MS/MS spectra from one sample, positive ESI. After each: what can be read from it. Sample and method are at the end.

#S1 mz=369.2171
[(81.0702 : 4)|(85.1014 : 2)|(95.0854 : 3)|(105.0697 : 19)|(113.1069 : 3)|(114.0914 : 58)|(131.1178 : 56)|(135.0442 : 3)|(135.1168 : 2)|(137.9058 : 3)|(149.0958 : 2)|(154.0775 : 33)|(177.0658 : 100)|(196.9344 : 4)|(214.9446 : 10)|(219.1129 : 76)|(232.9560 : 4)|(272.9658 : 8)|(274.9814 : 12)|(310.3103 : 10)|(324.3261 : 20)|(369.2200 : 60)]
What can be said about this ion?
Best ion formula, uncertain: C22H29N2O3+. It comes off at 5.8 min.
Fragment ions: 81.0702 C6H9+ | 105.0697 C8H9+ | 114.0914 C6H12NO+ | 131.1178 C6H15N2O+ | 154.0775 C12H10+• | 177.0658 C9H9N2O2+ | 219.1129 C12H15N2O2+ | 369.2200 C22H29N2O3+ (precursor)

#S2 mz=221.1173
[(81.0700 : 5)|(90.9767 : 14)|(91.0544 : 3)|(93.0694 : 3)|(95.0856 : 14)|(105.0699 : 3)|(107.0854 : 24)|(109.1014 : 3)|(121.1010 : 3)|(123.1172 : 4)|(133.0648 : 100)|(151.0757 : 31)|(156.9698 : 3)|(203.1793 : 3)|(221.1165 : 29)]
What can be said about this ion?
Ion C13H17O3+, likely [M+H]+ of C13H16O3; structure open. Likely class: Benzene and substituted derivatives. It comes off at 5.8 min.
Fragment ions: 81.0700 C6H9+ | 95.0856 C7H11+ | 107.0854 C8H11+ | 133.0648 C9H9O+ (C4H8O2 lost) | 151.0757 C9H11O2+ (C4H6O lost) | 221.1165 C13H17O3+ (precursor)
Chance of each structure for C13H16O3 [M+H]+: Cc1cc(C)cc(C(=O)OCC=CCO)c1 (in silico), p=0.05 | Cc1ccc(C(=O)OCC=CCO)c(C)c1 (in silico), p=0.05 | Cc1cccc(C(=O)OCC=CCO)c1C (in silico), p=0.04 | none of these, p=0.86

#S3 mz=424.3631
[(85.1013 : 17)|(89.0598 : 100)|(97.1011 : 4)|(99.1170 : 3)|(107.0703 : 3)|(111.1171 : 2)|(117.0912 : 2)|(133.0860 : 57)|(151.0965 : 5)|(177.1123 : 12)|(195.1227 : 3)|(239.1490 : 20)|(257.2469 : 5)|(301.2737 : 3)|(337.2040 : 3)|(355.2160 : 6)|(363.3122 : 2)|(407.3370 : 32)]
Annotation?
[M+NH4]+ of C22H46O6; probably Laureth-5, CCCCCCCCCCCCOCCOCCOCCOCCOCCO or a near isomer. It comes off at 5.8 min.
Fragment ions: 85.1013 C6H13+ | 151.0965 C6H15O4+ | 239.1490 C10H23O6+ | 407.3370 C22H47O6+ (NH3 lost)
Chance of each structure for C22H46O6 [M+NH4]+: Laureth-5, CCCCCCCCCCCCOCCOCCOCCOCCOCCO, p=0.82 | none of these, p=0.18

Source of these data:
Source: Homo sapiens
Acquired on: Q Exactive
Study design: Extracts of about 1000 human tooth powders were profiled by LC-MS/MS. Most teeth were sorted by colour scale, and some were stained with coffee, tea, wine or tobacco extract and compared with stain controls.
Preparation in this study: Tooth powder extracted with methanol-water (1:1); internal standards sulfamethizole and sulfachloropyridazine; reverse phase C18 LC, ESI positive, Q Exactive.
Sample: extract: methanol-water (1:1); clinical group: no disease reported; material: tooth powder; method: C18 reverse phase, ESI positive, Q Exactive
Data set: phase2 1000 teeth
